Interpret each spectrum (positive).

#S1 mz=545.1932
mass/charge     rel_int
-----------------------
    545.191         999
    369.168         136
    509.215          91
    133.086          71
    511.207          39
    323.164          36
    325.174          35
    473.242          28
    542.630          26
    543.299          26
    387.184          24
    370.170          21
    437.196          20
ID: Precursor loses H2S to 511.207. Low-mass fragments fit 133.086 C6H13O3+. Retention 4.9 min.

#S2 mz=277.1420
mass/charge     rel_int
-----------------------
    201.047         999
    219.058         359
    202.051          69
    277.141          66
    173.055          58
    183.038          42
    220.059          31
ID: Ion formula probably C14H22NaO4+. Another ion of the same compound would help confirm this. Some main peaks are unassigned, so the spectrum may be mixed. Retention 5.5 min.

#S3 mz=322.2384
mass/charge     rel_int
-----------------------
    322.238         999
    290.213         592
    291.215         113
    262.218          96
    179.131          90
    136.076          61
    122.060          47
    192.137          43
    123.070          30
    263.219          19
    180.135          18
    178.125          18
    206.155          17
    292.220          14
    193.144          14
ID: Tentatively methyl 12-(5-hydroxy-6-methyl-2-pyridinyl)dodecanoate, COC(=O)CCCCCCCCCCCc1ccc(O)c(C)n1 or a related isomer (C19H31NO3, [M+H]+). Confidence 0.50. Retention 5.3 min.
Chance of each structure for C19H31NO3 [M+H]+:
  methyl 12-(5-hydroxy-6-methyl-2-pyridinyl)dodecanoate, COC(=O)CCCCCCCCCCCc1ccc(O)c(C)n1 (0.27)
  something else (0.73)
Peaks:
  322.238 C19H32NO3+ precursor
  290.213 C18H28NO2+ (CH4O lost)
  262.218 C17H28NO+ (C2H4O2 lost)
  179.131 C11H17NO+•
  136.076 C8H10NO+ (C11H22O2 lost)
  122.060 C7H8NO+

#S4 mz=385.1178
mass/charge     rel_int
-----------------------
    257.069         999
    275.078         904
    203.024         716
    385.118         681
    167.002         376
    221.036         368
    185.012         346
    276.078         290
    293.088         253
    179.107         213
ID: Reads as metal adduct ion. Confidence 0.51. Retention 4.7 min.

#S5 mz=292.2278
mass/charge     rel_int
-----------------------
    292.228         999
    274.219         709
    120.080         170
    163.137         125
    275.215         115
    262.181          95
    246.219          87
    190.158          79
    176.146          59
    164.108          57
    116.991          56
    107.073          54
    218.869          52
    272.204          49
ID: The ion is C18H30NO2+. This scan alone may not settle the call. Retention 4.8 min.

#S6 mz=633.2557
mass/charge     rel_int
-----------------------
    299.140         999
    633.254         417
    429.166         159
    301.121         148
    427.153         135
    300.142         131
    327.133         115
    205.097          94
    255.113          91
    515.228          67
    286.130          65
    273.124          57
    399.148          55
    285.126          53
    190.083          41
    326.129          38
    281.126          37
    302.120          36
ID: Ion formula probably C33H37N4O9+. Confidence 0.66. Retention 5.8 min.
Peaks:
  633.254 C33H37N4O9+ precursor
  429.166 C22H25N2O7+
  427.153 C25H21N3O4+•
  327.133 C18H19N2O4+
  301.121 C19H15N3O+•
  299.140 C17H19N2O3+
  273.124 C15H17N2O3+
  255.113 C15H15N2O2+
  205.097 C11H13N2O2+
  190.083 C6H12N3O4+

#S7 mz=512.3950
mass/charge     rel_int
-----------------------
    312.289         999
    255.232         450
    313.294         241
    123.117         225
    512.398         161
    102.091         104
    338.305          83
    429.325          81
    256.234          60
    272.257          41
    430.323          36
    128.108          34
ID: C29H54NO6+; most likely C29H53NO6 as [M+H]+. No structure assigned. Confidence 0.75. Retention 7.3 min.
Chance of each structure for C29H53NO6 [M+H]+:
  CCCCCCCCCCCCCC(=O)OCCN1C(C)(C)CC(OC(=O)CCC(=O)O)CC1(C)C (in silico) (0.17)
  something else (0.83)
Peaks:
  512.398 C29H54NO6+ precursor
  338.305 C21H40NO2+ (C8H14O4 lost)
  312.289 C19H38NO2+
  255.232 C16H31O2+
  123.117 C9H15+
  102.091 C5H12NO+

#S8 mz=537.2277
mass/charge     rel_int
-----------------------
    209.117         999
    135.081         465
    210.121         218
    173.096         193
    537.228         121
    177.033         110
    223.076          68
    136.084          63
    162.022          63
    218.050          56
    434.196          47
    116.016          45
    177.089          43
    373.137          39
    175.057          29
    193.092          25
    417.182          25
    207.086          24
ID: C26H37N2O8S+; most likely C26H36N2O8S as [M+H]+. No structure assigned. Confidence 0.81. Retention 4.4 min.
Chance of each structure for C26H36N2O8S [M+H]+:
  CC(C)(c1ccc(OCC(O)CO)cc1)c1ccc(OCC(O)CSCC(N)C(=O)NCC(=O)O)cc1 (in silico) (0.16)
  something else (0.84)
Peaks:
  537.228 C26H37N2O8S+ precursor
  434.196 C26H28NO5+ (H9NO3S lost)
  209.117 C12H17O3+
  177.033 C5H9N2O3S+
  173.096 C12H13O+
  162.022 C5H8NO3S+
  135.081 C9H11O+

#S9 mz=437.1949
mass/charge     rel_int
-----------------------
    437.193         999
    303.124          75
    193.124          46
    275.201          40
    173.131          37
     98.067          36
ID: Ion formula probably C24H30NaO6+. This scan alone may not settle the call. Confidence 0.76. Retention 6.3 min.
Chance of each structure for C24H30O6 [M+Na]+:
  Dimethyldibenzylidene sorbitol, Cc1ccc(C2OC3COC(c4ccc(C)c(C)c4)OC3C(C(O)CO)O2)cc1C (0.16)
  CCc1ccc(C2OC3COC(c4ccc(CC)cc4)OC3C(C(O)CO)O2)cc1 (0.04)
  something else (0.80)
Peaks:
  437.193 C24H30NaO6+ precursor
  303.124 C17H19O5+ (C7H11NaO lost)
  275.201 C18H27O2+ (C6H3NaO4 lost)

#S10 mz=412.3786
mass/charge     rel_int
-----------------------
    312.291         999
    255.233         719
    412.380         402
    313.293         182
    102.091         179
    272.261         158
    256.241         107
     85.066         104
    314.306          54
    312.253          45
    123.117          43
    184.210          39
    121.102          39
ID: C25H50NO3+; most likely C25H49NO3 as [M+H]+. No structure assigned. Likely class: Fatty Acyls. Confidence 0.88. Retention 7.1 min.
Chance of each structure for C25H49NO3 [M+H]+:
  CCCCCCCCCCCCCC(=O)OCCN1C(C)(C)CC(O)CC1(C)C (in silico) (0.18)
  something else (0.82)
Peaks:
  412.380 C25H50NO3+ precursor
  314.306 C19H40NO2+ (C6H10O lost)
  312.291 C19H38NO2+ (C6H12O lost)
  312.253 C18H34NO3+ (C7H16 lost)
  255.233 C16H31O2+ (C9H19NO lost)
  123.117 C9H15+
  102.091 C5H12NO+
  85.066 C5H9O+

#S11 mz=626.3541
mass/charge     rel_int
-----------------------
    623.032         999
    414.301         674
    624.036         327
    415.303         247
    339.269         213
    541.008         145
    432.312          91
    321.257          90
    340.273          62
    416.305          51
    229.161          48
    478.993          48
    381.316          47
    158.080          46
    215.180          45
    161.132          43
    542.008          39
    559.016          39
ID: C32H52NO11+; most likely C32H51NO11 as [M+H]+. No structure assigned. Some main peaks are unassigned, so the spectrum may be mixed. Retention 5.3 min.

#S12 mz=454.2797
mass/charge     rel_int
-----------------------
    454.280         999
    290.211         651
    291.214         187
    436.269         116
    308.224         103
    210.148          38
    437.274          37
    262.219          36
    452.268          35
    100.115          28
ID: C24H40NO7+; most likely C24H39NO7 as [M+H]+. No structure assigned. Confidence 0.87. Retention 4.5 min.
Peaks:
  454.280 C24H40NO7+ precursor
  436.269 C24H38NO6+ (H2O lost)
  290.211 C18H28NO2+ (C6H12O5 lost)

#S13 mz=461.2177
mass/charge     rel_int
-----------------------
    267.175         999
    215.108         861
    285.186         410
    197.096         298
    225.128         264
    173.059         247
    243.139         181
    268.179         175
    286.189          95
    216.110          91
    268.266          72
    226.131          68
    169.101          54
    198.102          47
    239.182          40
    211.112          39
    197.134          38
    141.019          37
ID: C25H33O8+; most likely C25H32O8 as [M+H]+. No structure assigned. Confidence 0.85. Retention 5.6 min.
Peaks:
  285.186 C19H25O2+ (C6H8O6 lost)
  267.175 C19H23O+ (C6H10O7 lost)
  243.139 C16H19O2+
  225.128 C16H17O+
  215.108 C14H15O2+
  197.096 C14H13O+
  173.059 C11H9O2+
  169.101 C13H13+

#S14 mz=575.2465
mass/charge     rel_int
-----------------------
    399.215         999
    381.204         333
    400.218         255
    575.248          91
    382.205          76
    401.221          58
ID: C28H40NaO11+; most likely C28H40O11 as [M+Na]+. No structure assigned. Confidence 0.77. Retention 5.4 min.
Peaks:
  575.248 C28H40NaO11+ precursor
  399.215 C22H32NaO5+ (C6H8O6 lost)
  381.204 C22H30NaO4+ (C6H10O7 lost)

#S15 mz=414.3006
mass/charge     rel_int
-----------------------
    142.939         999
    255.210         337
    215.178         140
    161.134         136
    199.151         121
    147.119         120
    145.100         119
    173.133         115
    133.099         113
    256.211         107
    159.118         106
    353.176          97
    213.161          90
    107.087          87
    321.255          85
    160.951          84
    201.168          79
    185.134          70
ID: Ion formula probably C26H40NO3+. The call may need more than this one scan. Some main peaks are unassigned, so the spectrum may be mixed. Retention 5.2 min.

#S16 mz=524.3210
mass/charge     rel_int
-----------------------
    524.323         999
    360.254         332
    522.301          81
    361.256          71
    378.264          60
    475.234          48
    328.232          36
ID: C28H46NO8+; most likely C28H45NO8 as [M+H]+. No structure assigned. This scan alone may not settle the call. Confidence 0.81. Retention 4.9 min.
Peaks:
  524.323 C28H46NO8+ precursor
  378.264 C22H36NO4+ (C6H10O4 lost)
  360.254 C22H34NO3+ (C6H12O5 lost)

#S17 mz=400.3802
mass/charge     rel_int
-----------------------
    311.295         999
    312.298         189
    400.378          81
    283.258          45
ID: Tentatively 2-hydroxyethyl-dimethyl-(2-octadecanoyloxyethyl)azanium, CCCCCCCCCCCCCCCCCC(=O)OCC[N+](C)(C)CCO or a related isomer (C24H50NO3, [M]+). Confidence 0.59. Retention 8.3 min.
Chance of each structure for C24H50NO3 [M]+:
  2-hydroxyethyl-dimethyl-(2-octadecanoyloxyethyl)azanium, CCCCCCCCCCCCCCCCCC(=O)OCC[N+](C)(C)CCO (0.59)
  something else (0.41)
Peaks:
  400.378 C24H50NO3+ precursor
  311.295 C20H39O2+ (C4H11NO lost)

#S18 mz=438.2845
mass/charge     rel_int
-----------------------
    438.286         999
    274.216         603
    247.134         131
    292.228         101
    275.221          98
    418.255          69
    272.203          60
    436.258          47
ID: Ion formula probably C24H40NO6+. Confidence 0.57. Retention 4.7 min.
Peaks:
  438.286 C24H40NO6+ precursor
  292.228 C18H30NO2+ (C6H10O4 lost)
  274.216 C18H28NO+ (C6H12O5 lost)
  247.134 C15H19O3+ (C9H21NO3 lost)

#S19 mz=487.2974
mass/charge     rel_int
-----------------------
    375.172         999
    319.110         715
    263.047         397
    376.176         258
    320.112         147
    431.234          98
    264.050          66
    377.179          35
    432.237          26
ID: Tentatively CC(C)(C)c1cc2c(c(C(C)(C)C)c1)OP(=O)(O)Oc1c(cc(C(C)(C)C)cc1C(C)(C)C)C2 (C29H43O4P, [M+H]+). Confidence 0.53. Retention 8.2 min.
Chance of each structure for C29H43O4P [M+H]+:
  CC(C)(C)c1cc2c(c(C(C)(C)C)c1)OP(=O)(O)Oc1c(cc(C(C)(C)C)cc1C(C)(C)C)C2 (0.53)
  CC(C)(C)c1ccc2c(C(C)(C)C)c1Cc1c(C(C)(C)C)ccc(c1C(C)(C)C)OP(=O)(O)O2 (0.04)
  COP1(=O)Oc2c(cc(C(C)(C)C)cc2C(C)(C)C)-c2cc(C(C)(C)C)cc(C(C)(C)C)c2O1 (0.04)
  CC(C)(C)c1cc2c(c(C(C)(C)C)c1)Cc1c(cc(C(C)(C)C)cc1C(C)(C)C)OP(=O)(O)O2 (0.04)
  something else (0.35)
Peaks:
  375.172 C21H28O4P+ (C8H16 lost)
  319.110 C17H20O4P+ (C12H24 lost)
  263.047 C13H12O4P+

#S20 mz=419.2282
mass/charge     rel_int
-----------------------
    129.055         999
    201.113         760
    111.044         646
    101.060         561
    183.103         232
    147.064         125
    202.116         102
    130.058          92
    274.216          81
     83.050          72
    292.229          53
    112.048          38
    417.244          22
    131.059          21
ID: Tentatively (AA-BD)2 linear, O=C(O)CCCCC(=O)OCCCCOC(=O)CCCCC(=O)OCCCCO (C20H34O9, [M+H]+). Likely class: Hydroxy acids and derivatives. Confidence 0.60. Retention 5.1 min.
Chance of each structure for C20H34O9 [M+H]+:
  (AA-BD)2 linear, O=C(O)CCCCC(=O)OCCCCOC(=O)CCCCC(=O)OCCCCO (0.60)
  something else (0.40)
Peaks:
  201.113 C10H17O4+
  183.103 C10H15O3+
  129.055 C6H9O3+
  111.044 C6H7O2+
  101.060 C5H9O2+

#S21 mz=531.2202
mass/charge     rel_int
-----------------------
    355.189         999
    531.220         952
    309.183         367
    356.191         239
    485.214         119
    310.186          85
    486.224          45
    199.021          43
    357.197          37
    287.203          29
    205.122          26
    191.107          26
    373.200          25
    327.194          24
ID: C26H36NaO10+; most likely C26H36O10 as [M+Na]+. No structure assigned. Confidence 0.90. Retention 6.0 min.
Peaks:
  531.220 C26H36NaO10+ precursor
  485.214 C25H34NaO8+ (CH2O2 lost)
  355.189 C20H28NaO4+ (C6H8O6 lost)
  309.183 C19H26NaO2+
  199.021 C6H8NaO6+

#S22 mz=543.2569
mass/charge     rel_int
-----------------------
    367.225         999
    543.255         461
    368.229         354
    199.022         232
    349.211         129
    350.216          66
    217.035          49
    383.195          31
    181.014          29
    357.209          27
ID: Tentatively CC(=O)C1(OC2OC(C(=O)O)C(O)C(O)C2O)CCC2C3CC(C)C4=CC(=O)CCC4(C)C3CCC21C or a related isomer (C28H40O9, [M+Na]+). Confidence 0.51. Retention 7.1 min.
Chance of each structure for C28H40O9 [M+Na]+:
  CC(=O)C1(OC2OC(C(=O)O)C(O)C(O)C2O)CCC2C3CC(C)C4=CC(=O)CCC4(C)C3CCC21C (0.41)
  CC(=O)C1C(OC2OC(C(=O)O)C(O)C(O)C2O)CC2C3CC(C)C4=CC(=O)CCC4(C)C3CCC21C (0.14)
  something else (0.45)
Peaks:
  543.255 C28H40NaO9+ precursor
  367.225 C22H32NaO3+ (C6H8O6 lost)
  217.035 C8H9O7+
  199.022 C6H8NaO6+

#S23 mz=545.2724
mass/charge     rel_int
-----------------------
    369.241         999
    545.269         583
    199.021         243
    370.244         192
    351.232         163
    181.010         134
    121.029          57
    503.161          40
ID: Precursor loses C6H8O6 to 369.241. Retention 7.5 min.

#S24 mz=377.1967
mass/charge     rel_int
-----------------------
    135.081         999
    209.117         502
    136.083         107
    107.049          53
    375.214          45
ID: Likely Bisphenol A bis(2,3-dihydroxypropyl) ether, CC(C)(c1ccc(OCC(O)CO)cc1)c1ccc(OCC(O)CO)cc1 (C21H28O6, [M+H]+). Likely class: Benzene and substituted derivatives. Confidence 0.85. Retention 4.8 min.
Chance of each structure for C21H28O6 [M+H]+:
  Bisphenol A bis(2,3-dihydroxypropyl) ether, CC(C)(c1ccc(OCC(O)CO)cc1)c1ccc(OCC(O)CO)cc1 (0.85)
  something else (0.15)
Peaks:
  209.117 C12H17O3+ (C9H12O3 lost)
  135.081 C9H11O+
  107.049 C7H7O+

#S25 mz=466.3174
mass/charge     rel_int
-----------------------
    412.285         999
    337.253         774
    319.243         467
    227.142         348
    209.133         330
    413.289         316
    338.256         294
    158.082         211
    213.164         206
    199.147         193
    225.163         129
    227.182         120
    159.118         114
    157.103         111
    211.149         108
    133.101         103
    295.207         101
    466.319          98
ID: Likely glycocholic acid, CC(CCC(=O)NCC(=O)O)C1CCC2C3C(O)CC4CC(O)CCC4(C)C3CC(O)C12C (C26H43NO6, [M+H]+). Likely class: Steroids and steroid derivatives. Confidence 0.88. Retention 5.3 min.
Chance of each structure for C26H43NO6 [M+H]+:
  glycocholic acid, CC(CCC(=O)NCC(=O)O)C1CCC2C3C(O)CC4CC(O)CCC4(C)C3CC(O)C12C (0.88)
  something else (0.12)
Peaks:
  466.319 C26H44NO6+ precursor
  412.285 C26H38NO3+ (3 H2O lost)
  337.253 C24H33O+ (C2H11NO5 lost)
  319.243 C24H31+ (C2H13NO6 lost)
  225.163 C17H21+
  213.164 C16H21+
  211.149 C16H19+
  209.133 C16H17+
  159.118 C12H15+
  158.082 C7H12NO3+
  133.101 C10H13+

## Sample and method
Organism: Homo sapiens
MS platform: maXis
Preparation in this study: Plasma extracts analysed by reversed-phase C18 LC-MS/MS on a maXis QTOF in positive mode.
This injection: material: blood plasma; method: C18 reversed phase, positive mode, maXis QTOF
Data set: ONR - Human-Plasma - QTOF
MassIVE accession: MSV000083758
